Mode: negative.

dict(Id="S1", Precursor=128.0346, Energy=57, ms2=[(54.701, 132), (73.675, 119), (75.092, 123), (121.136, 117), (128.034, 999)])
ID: Ion formula probably C5H6NO3-. This scan alone may not settle the call. RT = 3.8 min

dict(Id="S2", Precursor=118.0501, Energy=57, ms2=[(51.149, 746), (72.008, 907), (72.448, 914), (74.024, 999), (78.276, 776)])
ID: C4H9NO3, seen as [M-H]-; assigned to threonine, CC(O)C(N)C(=O)O. Some main peaks are unassigned, so the spectrum may be mixed. The spectrum may be mixed. RT = 3.8 min

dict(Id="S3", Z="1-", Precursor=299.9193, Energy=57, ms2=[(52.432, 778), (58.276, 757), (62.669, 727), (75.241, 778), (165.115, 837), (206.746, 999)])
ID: Reads as inorganic or metal-containing ion. This scan alone may not settle the call. Confidence 0.78. RT = 3.8 min

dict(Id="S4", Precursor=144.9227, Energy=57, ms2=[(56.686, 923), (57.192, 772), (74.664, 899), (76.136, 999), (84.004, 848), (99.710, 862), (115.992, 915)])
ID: Reads as inorganic or metal-containing ion. This scan alone may not settle the call. Confidence 0.77. The spectrum may be mixed. RT = 3.8 min

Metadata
Acquired on: Thermo Q Exactive HF hybrid Orbitrap
Study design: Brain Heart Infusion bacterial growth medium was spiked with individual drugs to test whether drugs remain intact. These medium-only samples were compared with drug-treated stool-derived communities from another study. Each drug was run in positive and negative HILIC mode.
Dose: 20 µM
Run type: medium control
Material: bacterial growth medium
Medium: Brain Heart Infusion
Treatment: Sumatriptansuccinate
Dataset: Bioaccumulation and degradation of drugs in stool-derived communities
